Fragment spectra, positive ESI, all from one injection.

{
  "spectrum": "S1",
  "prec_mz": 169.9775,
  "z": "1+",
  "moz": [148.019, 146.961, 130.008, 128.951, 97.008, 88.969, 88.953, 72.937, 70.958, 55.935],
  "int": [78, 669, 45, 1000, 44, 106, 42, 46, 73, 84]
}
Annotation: Reads as inorganic or metal-containing ion. Elutes at 192 s.

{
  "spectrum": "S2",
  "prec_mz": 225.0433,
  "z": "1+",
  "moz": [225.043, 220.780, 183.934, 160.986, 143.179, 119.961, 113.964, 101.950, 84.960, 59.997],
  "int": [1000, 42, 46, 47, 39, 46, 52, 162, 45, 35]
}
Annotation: Reads as inorganic or metal-containing ion. Elutes at 197 s.

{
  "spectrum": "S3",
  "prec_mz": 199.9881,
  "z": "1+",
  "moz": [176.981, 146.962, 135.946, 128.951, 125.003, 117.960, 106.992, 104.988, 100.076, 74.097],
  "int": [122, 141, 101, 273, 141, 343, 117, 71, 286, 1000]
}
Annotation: Reads as inorganic or metal-containing ion. Elutes at 197 s.

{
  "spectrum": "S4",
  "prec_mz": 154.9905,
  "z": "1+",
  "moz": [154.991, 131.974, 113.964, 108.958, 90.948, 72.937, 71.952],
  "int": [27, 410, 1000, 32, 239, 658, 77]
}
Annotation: Reads as inorganic or metal-containing ion. Elutes at 199 s.

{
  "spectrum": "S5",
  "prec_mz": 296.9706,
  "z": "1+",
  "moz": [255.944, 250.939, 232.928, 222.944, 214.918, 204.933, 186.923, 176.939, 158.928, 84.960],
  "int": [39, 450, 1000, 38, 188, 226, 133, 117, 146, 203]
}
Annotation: Reads as inorganic or metal-containing ion. Elutes at 200 s.

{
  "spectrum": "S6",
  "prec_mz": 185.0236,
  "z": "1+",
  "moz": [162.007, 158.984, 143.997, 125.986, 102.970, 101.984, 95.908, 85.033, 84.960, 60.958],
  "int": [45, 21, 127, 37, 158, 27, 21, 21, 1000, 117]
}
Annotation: Reads as inorganic or metal-containing ion. Elutes at 202 s.

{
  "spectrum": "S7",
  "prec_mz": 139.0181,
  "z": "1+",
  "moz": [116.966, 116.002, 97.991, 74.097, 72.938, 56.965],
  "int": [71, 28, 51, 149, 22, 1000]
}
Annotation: Reads as inorganic or metal-containing ion. Elutes at 203 s.

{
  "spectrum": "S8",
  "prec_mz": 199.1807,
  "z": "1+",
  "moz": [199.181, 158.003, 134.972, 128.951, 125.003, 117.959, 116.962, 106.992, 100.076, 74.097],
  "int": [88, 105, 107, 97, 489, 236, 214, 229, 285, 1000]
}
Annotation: Ion formula probably C11H23N2O+. Some main peaks are unassigned, so the spectrum may be mixed. Elutes at 205 s.

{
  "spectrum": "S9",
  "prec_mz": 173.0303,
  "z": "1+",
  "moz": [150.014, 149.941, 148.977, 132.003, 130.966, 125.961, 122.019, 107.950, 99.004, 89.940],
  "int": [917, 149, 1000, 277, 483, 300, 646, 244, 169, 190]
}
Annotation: Reads as inorganic or metal-containing ion. Elutes at 206 s.

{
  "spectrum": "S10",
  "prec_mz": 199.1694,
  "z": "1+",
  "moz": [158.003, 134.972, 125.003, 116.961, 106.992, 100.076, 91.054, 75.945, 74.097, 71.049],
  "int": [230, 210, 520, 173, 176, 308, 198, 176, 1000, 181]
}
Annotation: Likely formula C12H22O2 ([M+H]+, ion C12H23O2+). Some main peaks are unassigned, so the spectrum may be mixed. Elutes at 207 s.

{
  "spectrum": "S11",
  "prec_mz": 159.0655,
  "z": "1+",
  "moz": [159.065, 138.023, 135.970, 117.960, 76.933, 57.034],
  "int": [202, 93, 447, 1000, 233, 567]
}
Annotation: Reads as inorganic or metal-containing ion. This scan alone may not settle the call. Elutes at 214 s.

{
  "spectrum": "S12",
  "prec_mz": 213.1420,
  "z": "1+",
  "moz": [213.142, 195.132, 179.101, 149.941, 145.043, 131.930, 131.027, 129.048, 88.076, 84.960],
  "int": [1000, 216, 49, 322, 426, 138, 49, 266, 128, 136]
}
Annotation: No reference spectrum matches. No formula scored well. Losses from the precursor: H2O to 195.132. Elutes at 216 s.

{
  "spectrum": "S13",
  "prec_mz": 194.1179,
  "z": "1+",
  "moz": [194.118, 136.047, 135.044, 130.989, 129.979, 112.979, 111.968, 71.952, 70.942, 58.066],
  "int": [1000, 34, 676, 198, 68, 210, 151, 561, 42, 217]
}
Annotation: Likely formula C11H16NO2 ([M]+, ion C11H16NO2+). Elutes at 216 s.

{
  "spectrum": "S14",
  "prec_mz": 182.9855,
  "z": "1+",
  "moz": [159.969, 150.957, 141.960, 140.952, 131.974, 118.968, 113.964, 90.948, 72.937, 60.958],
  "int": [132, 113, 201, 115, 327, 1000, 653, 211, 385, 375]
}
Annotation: Reads as inorganic or metal-containing ion. Elutes at 216 s.

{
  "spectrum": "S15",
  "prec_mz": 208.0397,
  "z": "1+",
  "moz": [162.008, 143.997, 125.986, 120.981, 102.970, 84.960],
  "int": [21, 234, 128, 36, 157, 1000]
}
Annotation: Reads as calcium adduct ion (CaC7H10N3O2+). Elutes at 217 s.

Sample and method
Acquired on: Q Exactive
Run details: material: Sigma chemical standard mixture; run type: standard; method: C18 reversed-phase UHPLC, Q Exactive, LC-MS/MS
Data set: ONR - Primary - Standards
Repository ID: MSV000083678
